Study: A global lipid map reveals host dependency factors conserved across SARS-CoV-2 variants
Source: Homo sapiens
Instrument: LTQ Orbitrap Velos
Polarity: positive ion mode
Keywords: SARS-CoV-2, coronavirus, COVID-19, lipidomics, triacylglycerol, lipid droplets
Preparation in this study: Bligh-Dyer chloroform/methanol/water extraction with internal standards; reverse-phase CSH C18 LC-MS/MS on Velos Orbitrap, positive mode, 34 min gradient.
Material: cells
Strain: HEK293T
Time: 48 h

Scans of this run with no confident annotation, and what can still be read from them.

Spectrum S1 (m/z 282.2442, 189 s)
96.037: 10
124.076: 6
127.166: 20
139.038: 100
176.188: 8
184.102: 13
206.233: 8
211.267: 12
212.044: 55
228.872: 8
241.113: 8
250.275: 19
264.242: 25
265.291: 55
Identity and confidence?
Ion formula probably C17H32NO2+. A better scan would help confirm this. Some main peaks are unassigned, so the spectrum may be mixed.

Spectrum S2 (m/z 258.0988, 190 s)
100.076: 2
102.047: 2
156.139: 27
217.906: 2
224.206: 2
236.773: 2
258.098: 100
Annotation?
Low-mass fragments fit 100.076 C5H10NO+. Formula candidates: C12H20NOS2+ (66% of fragment height).

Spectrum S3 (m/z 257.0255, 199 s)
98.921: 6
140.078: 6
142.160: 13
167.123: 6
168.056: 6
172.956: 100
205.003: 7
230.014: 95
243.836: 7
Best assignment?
Ion C11H11Cl2N2O+, likely [M+H]+ of C11H10Cl2N2O; structure open. A better scan would help confirm this.
Peak assignments: 230.014 = C10H10Cl2NO+ loss of HCN; 172.956 = C7H3Cl2O+ loss of C4H8N2

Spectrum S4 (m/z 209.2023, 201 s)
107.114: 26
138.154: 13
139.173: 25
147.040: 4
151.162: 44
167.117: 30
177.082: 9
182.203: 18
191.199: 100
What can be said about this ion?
Ion formula probably C13H25N2+. A better scan would help confirm this. Some main peaks are unassigned, so the spectrum may be mixed.

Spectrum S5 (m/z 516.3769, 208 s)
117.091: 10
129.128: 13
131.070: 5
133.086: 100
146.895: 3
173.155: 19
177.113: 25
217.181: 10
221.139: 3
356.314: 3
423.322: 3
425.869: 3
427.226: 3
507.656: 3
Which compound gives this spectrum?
[M+NH4]+ of C24H50O10; best candidate, uncertain: CCCCCCOCCOCCOCCOCCOCCOCCOCCOCCOCCO.
Structure candidates for C24H50O10 [M+NH4]+, most likely first: CCCCCCOCCOCCOCCOCCOCCOCCOCCOCCOCCO 62%; CCC(C)CCOCCOCCOCCOCCOCCOCCOCCOCCOCCO (in silico) 3%; something else 35%
Peak assignments: 217.181 = C12H25O3+; 177.113 = C8H17O4+; 173.155 = C10H21O2+; 133.086 = C6H13O3+; 131.070 = C6H11O3+; 129.128 = C8H17O+; 117.091 = C6H13O2+

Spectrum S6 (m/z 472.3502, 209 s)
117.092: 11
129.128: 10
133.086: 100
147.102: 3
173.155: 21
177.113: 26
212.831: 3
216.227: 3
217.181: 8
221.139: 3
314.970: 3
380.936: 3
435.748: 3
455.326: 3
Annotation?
[M+NH4]+ of C22H46O9; best candidate, uncertain: CCCCCCOCCOCCOCCOCCOCCOCCOCCOCCO. Likely class: Organooxygen compounds.
Structure candidates for C22H46O9 [M+NH4]+, most likely first: CCCCCCOCCOCCOCCOCCOCCOCCOCCOCCO 65%; CCC(C)CCOCCOCCOCCOCCOCCOCCOCCOCCO 8%; something else 27%
Peak assignments: 217.181 = C12H25O3+; 177.113 = C8H17O4+; 173.155 = C10H21O2+; 133.086 = C6H13O3+; 129.128 = C8H17O+; 117.092 = C6H13O2+

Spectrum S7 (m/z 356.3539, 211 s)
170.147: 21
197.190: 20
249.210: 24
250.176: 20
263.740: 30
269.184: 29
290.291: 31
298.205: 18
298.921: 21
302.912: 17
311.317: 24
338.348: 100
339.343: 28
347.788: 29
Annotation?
Ion formula probably C22H46NO2+. Some main peaks are unassigned, so the spectrum may be mixed.

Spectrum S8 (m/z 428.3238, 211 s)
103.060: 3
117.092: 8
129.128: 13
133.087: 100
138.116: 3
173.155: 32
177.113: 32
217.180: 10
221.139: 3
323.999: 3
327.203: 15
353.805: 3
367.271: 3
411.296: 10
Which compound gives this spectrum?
[M+NH4]+ of C20H42O8; best candidate, uncertain: CCCCCCOCCOCCOCCOCCOCCOCCOCCO.
Structure candidates for C20H42O8 [M+NH4]+, most likely first: CCCCCCOCCOCCOCCOCCOCCOCCOCCO 51%; CCC(C)CCOCCOCCOCCOCCOCCOCCOCCO 10%; CC(C)(C)CCOCCOCCOCCOCCOCCOCCOCCO 6%; CCCC(C)COCCOCCOCCOCCOCCOCCOCCO 3%; something else 30%
Peak assignments: 327.203 = C14H31O8+ loss of C6H15N; 217.180 = C12H25O3+; 177.113 = C8H17O4+; 173.155 = C10H21O2+; 133.087 = C6H13O3+; 129.128 = C8H17O+; 117.092 = C6H13O2+

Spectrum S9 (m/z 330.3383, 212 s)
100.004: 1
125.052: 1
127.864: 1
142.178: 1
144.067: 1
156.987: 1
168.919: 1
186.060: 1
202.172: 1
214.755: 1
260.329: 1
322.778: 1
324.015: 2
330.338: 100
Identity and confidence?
Ion formula probably C20H44NO2+. A better scan would help confirm this.

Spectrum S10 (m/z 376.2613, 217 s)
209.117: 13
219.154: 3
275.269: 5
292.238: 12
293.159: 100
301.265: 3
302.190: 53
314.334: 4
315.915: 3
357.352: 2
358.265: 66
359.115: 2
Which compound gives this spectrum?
Ion formula probably C21H34N3O3+. A better scan would help confirm this. Some main peaks are unassigned, so the spectrum may be mixed.

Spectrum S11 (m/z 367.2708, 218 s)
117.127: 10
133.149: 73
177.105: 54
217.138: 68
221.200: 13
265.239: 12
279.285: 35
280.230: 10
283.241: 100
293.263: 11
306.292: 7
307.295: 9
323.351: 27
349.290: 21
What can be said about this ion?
The ion is C18H39O7+. A better scan would help confirm this. Some main peaks are unassigned, so the spectrum may be mixed.

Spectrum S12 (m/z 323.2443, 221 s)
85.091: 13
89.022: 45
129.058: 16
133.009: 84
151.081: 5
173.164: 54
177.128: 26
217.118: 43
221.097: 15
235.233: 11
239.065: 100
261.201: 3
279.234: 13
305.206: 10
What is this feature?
The ion is C16H35O6+. A better scan would help confirm this. Some main peaks are unassigned, so the spectrum may be mixed.

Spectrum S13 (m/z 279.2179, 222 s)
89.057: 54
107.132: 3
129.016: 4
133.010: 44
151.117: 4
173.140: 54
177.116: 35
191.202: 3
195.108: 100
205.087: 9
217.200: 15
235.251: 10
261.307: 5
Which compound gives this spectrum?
The ion is C14H31O5+. A better scan would help confirm this. Some main peaks are unassigned, so the spectrum may be mixed.

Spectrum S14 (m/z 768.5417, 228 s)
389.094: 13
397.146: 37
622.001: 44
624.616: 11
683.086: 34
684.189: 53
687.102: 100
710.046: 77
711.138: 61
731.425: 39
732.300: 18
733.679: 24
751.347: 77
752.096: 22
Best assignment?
Ion formula probably C42H70N7O6+. This ion alone may not settle the call. Some main peaks are unassigned, so the spectrum may be mixed.

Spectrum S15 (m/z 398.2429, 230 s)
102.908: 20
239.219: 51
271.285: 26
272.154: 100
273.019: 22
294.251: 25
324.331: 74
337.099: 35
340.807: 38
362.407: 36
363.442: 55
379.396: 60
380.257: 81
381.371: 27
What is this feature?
Ion formula probably C21H33N3NaO3+. This ion alone may not settle the call. Some main peaks are unassigned, so the spectrum may be mixed.

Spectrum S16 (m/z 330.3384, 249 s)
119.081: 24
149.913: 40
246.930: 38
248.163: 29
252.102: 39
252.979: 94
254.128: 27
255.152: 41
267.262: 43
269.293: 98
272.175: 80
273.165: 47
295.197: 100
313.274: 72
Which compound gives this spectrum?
Ion formula probably C20H44NO2+. Some main peaks are unassigned, so the spectrum may be mixed.

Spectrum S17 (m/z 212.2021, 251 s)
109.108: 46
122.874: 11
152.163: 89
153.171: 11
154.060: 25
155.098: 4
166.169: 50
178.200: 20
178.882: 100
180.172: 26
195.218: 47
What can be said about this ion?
Ion formula probably C13H26NO+. A better scan would help confirm this. Some main peaks are unassigned, so the spectrum may be mixed.

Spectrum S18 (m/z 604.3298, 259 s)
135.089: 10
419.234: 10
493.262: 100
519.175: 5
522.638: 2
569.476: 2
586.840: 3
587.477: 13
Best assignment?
[M+NH4]+ of C36H42O7; best candidate, uncertain: CC(C)(c1ccc(O)cc1)c1ccc(OCC(O)COc2ccc(C(C)(C)c3ccc(OCC(O)CO)cc3)cc2)cc1. A better scan would help confirm this.
Structure candidates for C36H42O7 [M+NH4]+, most likely first: CC(C)(c1ccc(O)cc1)c1ccc(OCC(O)COc2ccc(C(C)(C)c3ccc(OCC(O)CO)cc3)cc2)cc1 69%; CC(C)(c1ccc(OCC(O)CO)cc1)c1ccc(Oc2ccc(C(C)(C)c3ccc(OCC(O)CO)cc3)cc2)cc1 3%; something else 28%
Peak assignments: 493.262 = C30H37O6+ loss of C6H9NO

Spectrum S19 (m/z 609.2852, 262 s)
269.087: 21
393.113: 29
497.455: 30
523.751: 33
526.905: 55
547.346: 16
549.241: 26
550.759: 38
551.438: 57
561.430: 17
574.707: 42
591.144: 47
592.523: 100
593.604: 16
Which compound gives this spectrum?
The ion is C36H42NaO7+. This ion alone may not settle the call. Some main peaks are unassigned, so the spectrum may be mixed.

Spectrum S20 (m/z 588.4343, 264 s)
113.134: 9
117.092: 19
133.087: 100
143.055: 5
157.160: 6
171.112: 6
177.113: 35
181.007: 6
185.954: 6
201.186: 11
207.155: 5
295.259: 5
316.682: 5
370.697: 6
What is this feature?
Low-mass fragments fit 157.160 C10H21O+, 133.087 C6H13O3+, 117.092 C6H13O2+. Often a marker: 133.087 (polyethylene glycol unit); isomers are possible.

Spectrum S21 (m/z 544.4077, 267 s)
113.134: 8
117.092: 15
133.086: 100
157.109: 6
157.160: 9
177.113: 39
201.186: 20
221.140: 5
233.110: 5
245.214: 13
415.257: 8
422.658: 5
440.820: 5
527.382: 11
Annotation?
[M+NH4]+ of C26H54O10; best candidate, uncertain: CCCCCCCCOCCOCCOCCOCCOCCOCCOCCOCCOCCO.
Structure candidates for C26H54O10 [M+NH4]+, most likely first: CCCCCCCCOCCOCCOCCOCCOCCOCCOCCOCCOCCO 53%; CCCCC(CC)COCCOCCOCCOCCOCCOCCOCCOCCOCCO 6%; something else 41%
Peak assignments: 527.382 = C26H55O10+ loss of NH3; 221.140 = C10H21O5+; 201.186 = C12H25O2+; 177.113 = C8H17O4+; 157.160 = C10H21O+; 133.086 = C6H13O3+; 117.092 = C6H13O2+; 113.134 = C8H17+

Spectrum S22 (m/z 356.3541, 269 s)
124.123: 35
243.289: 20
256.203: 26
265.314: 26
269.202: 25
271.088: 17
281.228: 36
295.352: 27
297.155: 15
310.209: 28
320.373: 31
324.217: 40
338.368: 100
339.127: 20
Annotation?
Ion formula probably C22H46NO2+. Some main peaks are unassigned, so the spectrum may be mixed.

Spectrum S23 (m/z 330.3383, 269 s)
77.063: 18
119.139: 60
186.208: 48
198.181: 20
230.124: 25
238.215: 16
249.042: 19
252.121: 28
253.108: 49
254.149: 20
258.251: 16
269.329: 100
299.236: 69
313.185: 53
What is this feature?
Ion formula probably C20H44NO2+. Some main peaks are unassigned, so the spectrum may be mixed.

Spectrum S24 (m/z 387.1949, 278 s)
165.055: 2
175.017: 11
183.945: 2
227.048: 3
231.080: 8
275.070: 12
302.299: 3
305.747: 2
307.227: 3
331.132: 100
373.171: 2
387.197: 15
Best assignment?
Neutral losses: C4H8 to 331.132. Formula candidates: C24H28NaO3+ (65% of fragment height).

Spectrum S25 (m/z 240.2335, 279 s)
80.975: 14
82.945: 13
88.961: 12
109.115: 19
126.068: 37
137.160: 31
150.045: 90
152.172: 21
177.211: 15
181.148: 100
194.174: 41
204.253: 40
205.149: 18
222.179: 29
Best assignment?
Ion formula probably C15H30NO+. A better scan would help confirm this. Some main peaks are unassigned, so the spectrum may be mixed.

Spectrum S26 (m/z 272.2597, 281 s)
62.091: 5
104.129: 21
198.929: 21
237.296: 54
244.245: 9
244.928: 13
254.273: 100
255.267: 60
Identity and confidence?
The ion is C16H34NO2+. Some main peaks are unassigned, so the spectrum may be mixed.

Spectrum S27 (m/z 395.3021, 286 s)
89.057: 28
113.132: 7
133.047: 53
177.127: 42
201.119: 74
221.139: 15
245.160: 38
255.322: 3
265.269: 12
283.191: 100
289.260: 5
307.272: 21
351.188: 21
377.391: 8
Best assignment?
The ion is C20H43O7+. A better scan would help confirm this. Some main peaks are unassigned, so the spectrum may be mixed.

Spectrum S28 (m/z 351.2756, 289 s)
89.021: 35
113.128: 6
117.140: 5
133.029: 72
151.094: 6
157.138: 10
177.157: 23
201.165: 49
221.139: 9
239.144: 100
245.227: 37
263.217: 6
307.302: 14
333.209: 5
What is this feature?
Ion formula probably C18H39O6+. Some main peaks are unassigned, so the spectrum may be mixed.

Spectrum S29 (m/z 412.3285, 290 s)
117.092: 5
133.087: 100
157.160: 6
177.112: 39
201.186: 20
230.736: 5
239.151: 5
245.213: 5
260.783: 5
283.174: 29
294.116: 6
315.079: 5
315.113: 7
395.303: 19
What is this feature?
Ion formula probably C20H46NO7+. This ion alone may not settle the call.
Peak assignments: 395.303 = C20H43O7+ loss of NH3; 239.151 = C10H23O6+ loss of C10H23NO; 201.186 = C12H25O2+; 177.112 = C8H17O4+; 157.160 = C10H21O+; 133.087 = C6H13O3+; 117.092 = C6H13O2+
